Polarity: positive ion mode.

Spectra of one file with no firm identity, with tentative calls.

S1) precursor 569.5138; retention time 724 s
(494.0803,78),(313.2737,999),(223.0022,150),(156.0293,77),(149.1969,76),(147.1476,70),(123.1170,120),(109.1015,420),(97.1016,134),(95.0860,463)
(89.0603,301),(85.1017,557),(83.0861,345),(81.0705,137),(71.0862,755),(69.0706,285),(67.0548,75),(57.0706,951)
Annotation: The ion is C35H69O5+. (p = 1.00).
Assigned peaks: 57.0706 = C4H9+; 67.0548 = C5H7+; 69.0706 = C5H9+; 71.0862 = C5H11+; 81.0705 = C6H9+; 83.0861 = C6H11+; 85.1017 = C6H13+; 95.0860 = C7H11+; 97.1016 = C7H13+; 109.1015 = C8H13+

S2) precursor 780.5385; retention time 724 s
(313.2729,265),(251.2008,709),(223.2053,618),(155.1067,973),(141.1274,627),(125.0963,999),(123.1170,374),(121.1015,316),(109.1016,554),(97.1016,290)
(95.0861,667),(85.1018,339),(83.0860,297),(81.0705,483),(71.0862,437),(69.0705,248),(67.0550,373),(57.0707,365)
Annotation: Small ions: 125.0963 C8H13O+, 109.1016 C8H13+, 97.1016 C7H13+, 95.0861 C7H11+, 85.1018 C6H13+, 83.0860 C6H11+, 81.0705 C6H9+, 71.0862 C5H11+, 69.0705 C5H9+, 67.0550 C5H7+, 57.0707 C4H9+.

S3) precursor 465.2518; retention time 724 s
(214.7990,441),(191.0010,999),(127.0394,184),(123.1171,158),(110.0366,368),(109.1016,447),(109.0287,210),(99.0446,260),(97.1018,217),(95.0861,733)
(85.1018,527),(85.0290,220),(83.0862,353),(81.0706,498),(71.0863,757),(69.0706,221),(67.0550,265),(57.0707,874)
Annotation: Small ions: 127.0394 C6H7O3+, 109.1016 C8H13+, 109.0287 C6H5O2+, 99.0446 C5H7O2+, 97.1018 C7H13+, 95.0861 C7H11+, 85.1018 C6H13+, 85.0290 C4H5O2+, 83.0862 C6H11+, 81.0706 C6H9+, 71.0863 C5H11+, 69.0706 C5H9+, 67.0550 C5H7+.

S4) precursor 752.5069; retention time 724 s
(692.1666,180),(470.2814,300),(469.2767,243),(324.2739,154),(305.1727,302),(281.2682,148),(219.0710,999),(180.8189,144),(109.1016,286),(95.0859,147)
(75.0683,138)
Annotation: Best ion formula, uncertain: C38H75NO11P+. This ion alone may not settle the call. Some main peaks are unassigned, so the spectrum may be mixed.

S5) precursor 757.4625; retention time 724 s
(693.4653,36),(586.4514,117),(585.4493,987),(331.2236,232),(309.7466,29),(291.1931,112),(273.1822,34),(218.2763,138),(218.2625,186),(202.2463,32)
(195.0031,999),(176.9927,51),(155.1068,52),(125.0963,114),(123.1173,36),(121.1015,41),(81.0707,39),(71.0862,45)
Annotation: Best ion formula, uncertain: C38H71NaO11P+.

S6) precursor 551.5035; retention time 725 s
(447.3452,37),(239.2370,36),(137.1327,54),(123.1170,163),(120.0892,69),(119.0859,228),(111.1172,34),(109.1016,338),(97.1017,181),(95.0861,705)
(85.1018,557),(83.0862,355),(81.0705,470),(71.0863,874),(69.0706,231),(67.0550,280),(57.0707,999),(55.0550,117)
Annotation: Best ion formula, uncertain: C35H67O4+.
Assigned peaks: 55.0550 = C4H7+; 57.0707 = C4H9+; 67.0550 = C5H7+; 69.0706 = C5H9+; 71.0863 = C5H11+; 81.0705 = C6H9+; 83.0862 = C6H11+; 85.1018 = C6H13+; 95.0861 = C7H11+; 97.1017 = C7H13+; 109.1016 = C8H13+; 119.0859 = C9H11+; 137.1327 = C10H17+

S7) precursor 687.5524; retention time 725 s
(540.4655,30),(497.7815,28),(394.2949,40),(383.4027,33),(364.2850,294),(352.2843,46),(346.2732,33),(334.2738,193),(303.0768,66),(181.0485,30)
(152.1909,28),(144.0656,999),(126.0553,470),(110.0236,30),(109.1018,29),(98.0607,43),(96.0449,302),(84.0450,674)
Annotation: Small ions: 126.0553 C6H8NO2+, 96.0449 C5H6NO+, 84.0450 C4H6NO+. Commonly read as 84.0450 (glutamate or glutamine fragment), though other structures fit.

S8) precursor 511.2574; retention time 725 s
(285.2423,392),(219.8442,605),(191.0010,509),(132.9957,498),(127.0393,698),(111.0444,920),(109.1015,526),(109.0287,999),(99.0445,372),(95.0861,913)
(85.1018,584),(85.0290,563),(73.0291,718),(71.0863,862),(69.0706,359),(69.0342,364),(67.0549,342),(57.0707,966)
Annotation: Probably SQMG 14:0, C23H44O11S, as [M+H-H2O]+. (p = 0.74).
Assigned peaks: 57.0707 = C4H9+; 67.0549 = C5H7+; 69.0342 = C4H5O+; 69.0706 = C5H9+; 71.0863 = C5H11+; 73.0291 = C3H5O2+; 85.0290 = C4H5O2+; 85.1018 = C6H13+; 95.0861 = C7H11+; 99.0445 = C5H7O2+; 109.0287 = C6H5O2+; 109.1015 = C8H13+; 111.0444 = C6H7O2+; 127.0393 = C6H7O3+; 132.9957 = C4H5O3S+; 191.0010 = C6H7O5S+
